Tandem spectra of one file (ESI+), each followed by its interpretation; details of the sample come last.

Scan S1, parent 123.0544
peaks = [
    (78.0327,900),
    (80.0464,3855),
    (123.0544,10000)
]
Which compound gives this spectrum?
Composition C6H7N2O+; not identified further. A better scan would help confirm this. Observed at 6.1 min.

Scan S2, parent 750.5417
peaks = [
    (79.0536,1428,"C6H7+"),
    (81.0697,1912,"C6H9+"),
    (83.0845,1049,"C6H11+"),
    (86.0959,2571,"C5H12N+"),
    (91.0538,1456,"C7H7+"),
    (93.0692,1617,"C7H9+"),
    (95.0847,975,"C7H11+"),
    (105.0684,924,"C8H9+"),
    (107.0857,738,"C8H11+"),
    (117.0690,664,"C9H9+"),
    (119.0837,840,"C9H11+"),
    (121.0990,635,"C9H13+"),
    (125.0003,1832),
    (131.0847,773,"C10H11+"),
    (133.0996,558,"C10H13+"),
    (145.1010,536,"C11H13+"),
    (184.0721,10000),
    (185.0750,1091),
    (266.2820,635,"C18H36N+"),
    (361.2728,1116,"C23H37O3+"),
    (364.2564,465,"C18H39NO4P+"),
    (385.2750,1193),
    (386.2795,539),
    (387.2874,2089,"C25H39O3+"),
    (388.2909,619),
    (605.5526,1332,"C39H73O4+ (C4H4NO3P lost)"),
    (606.5515,1578,"C42H72NO+ (CH5O6P lost)"),
    (748.5194,594)
]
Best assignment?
Tentative composition C43H77NO7P+. Likely class: Glycerophospholipids. Observed at 6.2 min.

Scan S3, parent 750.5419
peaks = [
    (79.0529,1396,"C6H7+"),
    (81.0690,1438,"C6H9+"),
    (82.0738,327),
    (83.0868,614),
    (86.0954,1951,"C5H12N+"),
    (91.0539,1216,"C7H7+"),
    (93.0696,1188,"C7H9+"),
    (95.0853,1115,"C7H11+"),
    (97.0647,349),
    (97.0986,532),
    (105.0446,425),
    (105.0701,636,"C8H9+"),
    (109.0985,360),
    (117.0706,327),
    (119.0851,622,"C9H11+"),
    (124.9995,1709),
    (133.1001,388),
    (135.1154,518,"C10H15+"),
    (184.0726,10000),
    (185.0764,720),
    (266.2842,479,"C18H36N+"),
    (361.2747,523),
    (385.2736,940),
    (387.2887,1287,"C25H39O3+"),
    (389.3015,329),
    (605.5449,349),
    (606.5504,909,"C42H72NO+ (CH5O6P lost)"),
    (750.5378,467,"C43H77NO7P+ (precursor)")
]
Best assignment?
Tentative composition C43H77NO7P+. Likely class: Glycerophospholipids. Observed at 6.3 min.

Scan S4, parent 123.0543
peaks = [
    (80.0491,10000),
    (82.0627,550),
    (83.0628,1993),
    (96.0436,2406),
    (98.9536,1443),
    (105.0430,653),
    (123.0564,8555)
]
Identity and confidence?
Precursor loses HCN to 96.0436, HNCO to 80.0491. Candidate ion formulas, none certain: C6H7N2O+ (62% of fragment height). The first would be C6H6N2O as [M+H]+. Under C6H7N2O+: assigned ions: 105.0430 C6H5N2+, 96.0436 C5H6NO+, 80.0491 C5H6N+. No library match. Observed at 6.3 min.

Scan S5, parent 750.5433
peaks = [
    (79.0528,1553,"C6H7+"),
    (81.0313,408,"C5H5O+"),
    (81.0687,1091,"C6H9+"),
    (86.0957,2593,"C5H12N+"),
    (91.0528,724,"C7H7+"),
    (93.0693,2002,"C7H9+"),
    (95.0853,1016,"C7H11+"),
    (105.0683,963,"C8H9+"),
    (107.0843,447,"C8H11+"),
    (117.0682,587,"C9H9+"),
    (119.0858,510,"C9H11+"),
    (121.0996,584,"C9H13+"),
    (124.9985,1746),
    (131.0871,346),
    (184.0728,10000),
    (185.0773,831),
    (203.1788,340),
    (266.2841,483,"C18H36N+"),
    (361.2697,649,"C23H37O3+"),
    (364.2658,617),
    (385.2742,781),
    (387.2895,1317),
    (388.2909,432),
    (389.3087,581),
    (605.5395,423),
    (606.5460,608),
    (609.5225,456,"C41H69O3+ (C2H8NO4P lost)"),
    (750.5396,435,"C43H77NO7P+ (precursor)")
]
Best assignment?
Tentative composition C43H77NO7P+. Likely class: Glycerophospholipids. Observed at 6.4 min.

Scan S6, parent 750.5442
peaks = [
    (79.0543,478,"C6H7+"),
    (81.0688,1215,"C6H9+"),
    (83.0841,507,"C6H11+"),
    (84.0789,258),
    (85.1007,442,"C6H13+"),
    (86.0958,2324,"C5H12N+"),
    (87.0985,242),
    (91.0531,908,"C7H7+"),
    (93.0690,1522,"C7H9+"),
    (95.0848,991,"C7H11+"),
    (105.0712,490),
    (107.0859,237),
    (109.1025,287),
    (117.0689,285),
    (119.0861,565,"C9H11+"),
    (124.9990,2258),
    (135.1164,440,"C10H15+"),
    (184.0731,10000),
    (185.0759,986),
    (186.0820,237),
    (266.2833,333),
    (279.2672,278),
    (361.2727,628,"C23H37O3+"),
    (385.2769,560),
    (387.2898,1111),
    (389.3086,507),
    (605.5457,442,"C39H73O4+ (C4H4NO3P lost)"),
    (606.5468,618)
]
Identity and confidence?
Tentative composition C43H77NO7P+. Likely class: Glycerophospholipids. Observed at 6.4 min.

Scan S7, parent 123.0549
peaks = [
    (78.0308,980),
    (80.0487,7510,"C5H6N+ (HNCO lost)"),
    (82.0621,627),
    (83.0574,1627),
    (96.0448,1471,"C5H6NO+ (HCN lost)"),
    (107.0586,1746),
    (123.0549,10000,"C6H7N2O+ (precursor)")
]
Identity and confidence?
[M+H]+ of C6H6N2O, probably Nicotinamide, NC(=O)c1cccnc1. Likely class: Pyridines and derivatives. Observed at 6.4 min.
Chance of each structure for C6H6N2O [M+H]+: Nicotinamide, NC(=O)c1cccnc1 0.86 | not listed 0.14

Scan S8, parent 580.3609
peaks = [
    (80.0503,307),
    (86.0959,4624,"C5H12N+"),
    (87.0405,280),
    (104.1062,289),
    (105.1125,361),
    (116.9910,316),
    (124.9988,2881),
    (166.0641,253),
    (178.0825,479),
    (178.9949,416),
    (184.0729,10000),
    (185.0770,1852),
    (186.0734,262),
    (250.2593,316),
    (264.2670,334),
    (278.9817,307),
    (281.2959,298),
    (282.2739,1716),
    (283.2764,406),
    (299.3101,1129),
    (405.2260,343),
    (412.3571,235),
    (540.2874,280),
    (580.3582,786,"C28H55NO9P+ (precursor)")
]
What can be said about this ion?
Ion C28H55NO9P+, likely [M+H]+ of C28H54NO9P; structure open. Likely class: Glycerophospholipids. Observed at 6.4 min.

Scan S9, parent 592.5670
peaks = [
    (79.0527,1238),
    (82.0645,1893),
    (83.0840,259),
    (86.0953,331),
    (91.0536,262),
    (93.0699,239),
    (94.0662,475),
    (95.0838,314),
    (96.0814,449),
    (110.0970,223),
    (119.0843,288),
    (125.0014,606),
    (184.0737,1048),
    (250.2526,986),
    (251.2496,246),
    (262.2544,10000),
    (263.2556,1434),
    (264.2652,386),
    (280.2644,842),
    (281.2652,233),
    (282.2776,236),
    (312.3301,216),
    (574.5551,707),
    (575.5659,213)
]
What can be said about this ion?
Composition C38H74NO3+; not identified further. Observed at 6.5 min.

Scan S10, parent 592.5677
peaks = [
    (79.0535,293),
    (81.0688,451,"C6H9+"),
    (82.0648,1791,"C5H8N+"),
    (86.0961,416,"C5H12N+"),
    (93.0694,476,"C7H9+"),
    (95.0854,280),
    (96.0784,398),
    (107.0844,250),
    (109.0984,223),
    (121.1005,278),
    (124.9982,271),
    (184.0717,641),
    (250.2511,1212,"C17H32N+"),
    (251.2556,296),
    (262.2530,10000,"C18H32N+"),
    (263.2576,1334),
    (280.2635,1027,"C18H34NO+"),
    (312.3229,343),
    (556.5411,273),
    (574.5537,767,"C38H72NO2+ (H2O lost)"),
    (575.5572,210)
]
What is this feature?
A weak lead: Cer 38:2;O2, C38H73NO3, [M+H]+. Observed at 6.6 min.

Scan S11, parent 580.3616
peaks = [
    (83.0429,258),
    (83.0678,276),
    (83.0859,490,"C6H11+"),
    (86.0958,3201,"C5H12N+"),
    (87.1019,437),
    (91.0506,348),
    (91.9659,437),
    (95.0819,588),
    (98.9848,722,"H4O4P+"),
    (104.1081,722),
    (121.0993,267),
    (123.0798,321),
    (124.9563,454),
    (124.9999,2852),
    (142.0862,267),
    (155.1307,365),
    (161.1041,356),
    (163.0141,276),
    (184.0733,10000),
    (185.0756,1203),
    (250.2539,454,"C17H32N+"),
    (255.2434,258),
    (257.0831,321),
    (264.2713,740),
    (282.2841,802),
    (299.3128,294),
    (439.3337,446,"C26H48O3P+ (C2H7NO6 lost)"),
    (580.3602,1088,"C28H55NO9P+ (precursor)")
]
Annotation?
Ion C28H55NO9P+, likely [M+H]+ of C28H54NO9P; structure open. Likely class: Glycerophospholipids. Observed at 6.6 min.

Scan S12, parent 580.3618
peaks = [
    (82.0674,742),
    (85.0286,424,"C4H5O2+"),
    (86.0954,1998,"C5H12N+"),
    (96.0801,240),
    (98.9846,508,"H4O4P+"),
    (99.0440,282),
    (99.0792,261),
    (104.1063,1130,"C5H14NO+"),
    (115.0740,311),
    (124.9990,4309),
    (133.1017,318),
    (184.0717,10000),
    (185.0785,473,"C9H13O4+"),
    (200.0933,282),
    (248.2839,247),
    (250.2525,1074,"C17H32N+"),
    (252.2639,530),
    (264.2714,897),
    (265.2700,353),
    (282.2812,1420),
    (300.3242,254),
    (310.3140,508),
    (340.3644,254),
    (439.2058,240),
    (440.3095,247),
    (441.3248,247),
    (578.4133,339),
    (580.3582,657,"C28H55NO9P+ (precursor)")
]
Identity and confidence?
Ion C28H55NO9P+, likely [M+H]+ of C28H54NO9P; structure open. Likely class: Glycerophospholipids. Observed at 6.6 min.

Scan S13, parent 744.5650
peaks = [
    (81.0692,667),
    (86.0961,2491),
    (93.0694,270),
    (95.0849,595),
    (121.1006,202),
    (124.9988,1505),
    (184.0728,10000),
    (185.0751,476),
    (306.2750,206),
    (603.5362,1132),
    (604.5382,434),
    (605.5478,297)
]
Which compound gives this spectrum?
Precursor loses C2H8NO4P to 603.5362. Low-mass fragments fit 86.0961 C5H12N+. Formula: undetermined. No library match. Observed at 6.6 min.

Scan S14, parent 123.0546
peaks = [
    (78.0340,448,"C5H4N+ (CH3NO lost)"),
    (80.0481,9277,"C5H6N+ (HNCO lost)"),
    (81.0550,1169),
    (83.0605,2261),
    (96.0453,2983,"C5H6NO+ (HCN lost)"),
    (105.8628,253),
    (106.0300,585),
    (107.0577,682),
    (123.0545,10000,"C6H7N2O+ (precursor)")
]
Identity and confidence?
[M+H]+ of C6H6N2O, probably Nicotinamide, NC(=O)c1cccnc1. Likely class: Pyridines and derivatives. Observed at 6.6 min.
Chance of each structure for C6H6N2O [M+H]+: Nicotinamide, NC(=O)c1cccnc1 0.89 | Isonicotinamide, NC(=O)c1ccncc1 0.06 | not listed 0.05

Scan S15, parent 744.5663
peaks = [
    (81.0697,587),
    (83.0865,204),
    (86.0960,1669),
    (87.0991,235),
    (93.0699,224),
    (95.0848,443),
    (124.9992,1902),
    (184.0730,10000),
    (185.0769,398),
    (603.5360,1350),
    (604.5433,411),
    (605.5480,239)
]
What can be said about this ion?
Low-mass fragments fit 86.0960 C5H12N+, 81.0697 C6H9+. Formula: undetermined. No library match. Observed at 6.7 min.

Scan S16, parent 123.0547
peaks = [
    (78.0333,2086,"C5H4N+ (CH3NO lost)"),
    (80.0489,8369,"C5H6N+ (HNCO lost)"),
    (96.0461,2111),
    (96.0793,312),
    (123.0549,10000,"C6H7N2O+ (precursor)")
]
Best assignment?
[M+H]+ of C6H6N2O, probably Nicotinamide, NC(=O)c1cccnc1. Likely class: Pyridines and derivatives. Observed at 6.7 min.
Chance of each structure for C6H6N2O [M+H]+: Nicotinamide, NC(=O)c1cccnc1 0.90 | not listed 0.10

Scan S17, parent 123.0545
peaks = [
    (78.0315,630),
    (80.0489,5571,"C5H6N+ (HNCO lost)"),
    (83.0599,945),
    (96.0456,1791),
    (123.0538,10000,"C6H7N2O+ (precursor)")
]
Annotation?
[M+H]+ of C6H6N2O, probably Nicotinamide, NC(=O)c1cccnc1. Likely class: Pyridines and derivatives. Observed at 6.7 min.
Chance of each structure for C6H6N2O [M+H]+: Nicotinamide, NC(=O)c1cccnc1 0.88 | not listed 0.12

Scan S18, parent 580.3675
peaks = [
    (79.0531,708,"C6H7+"),
    (81.0701,683,"C6H9+"),
    (82.0640,1522,"C5H8N+"),
    (83.0689,276),
    (85.0277,263),
    (86.0613,370),
    (86.0968,3472,"C5H12N+"),
    (93.0697,595,"C7H9+"),
    (95.0865,1190,"C7H11+"),
    (96.0793,326),
    (97.1009,363),
    (109.0991,401,"C8H13+"),
    (124.9985,1904),
    (179.8667,395),
    (184.0735,10000),
    (185.0824,313),
    (238.2533,827,"C16H32N+"),
    (250.2535,2781,"C17H32N+"),
    (251.2570,727),
    (264.2691,2920,"C18H34N+"),
    (265.2691,589),
    (268.2673,457),
    (282.2817,1078),
    (283.2819,570),
    (544.5486,388),
    (562.5548,702),
    (563.5546,451),
    (580.3597,508,"C28H55NO9P+ (precursor)")
]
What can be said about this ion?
Probably PC 20:1;O, C28H54NO9P, as [M+H]+. Observed at 6.7 min.

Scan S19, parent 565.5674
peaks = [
    (82.0637,282),
    (85.0266,368),
    (85.0998,206),
    (184.0694,323),
    (264.2746,256),
    (281.2959,933,"C18H37N2+"),
    (282.2775,9741,"C18H36NO+"),
    (283.2819,2075),
    (299.3116,407),
    (309.3263,983,"C20H41N2+"),
    (310.3103,10000,"C20H40NO+"),
    (311.3125,2112),
    (327.3377,939,"C20H43N2O+"),
    (328.3320,211),
    (565.5607,926,"C36H73N2O2+ (precursor)")
]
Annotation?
[M+H]+ of C36H72N2O2; probably N-[2-(hexadecanoylamino)ethyl]octadecanamide, CCCCCCCCCCCCCCCCCC(=O)NCCNC(=O)CCCCCCCCCCCCCCC or a near isomer. Observed at 6.7 min.
Chance of each structure for C36H72N2O2 [M+H]+: N-[2-(hexadecanoylamino)ethyl]octadecanamide, CCCCCCCCCCCCCCCCCC(=O)NCCNC(=O)CCCCCCCCCCCCCCC 0.72 | not listed 0.28

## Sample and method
Source: Mus musculus
Mass spectrometer: maXis
Material: heart tissue
Health: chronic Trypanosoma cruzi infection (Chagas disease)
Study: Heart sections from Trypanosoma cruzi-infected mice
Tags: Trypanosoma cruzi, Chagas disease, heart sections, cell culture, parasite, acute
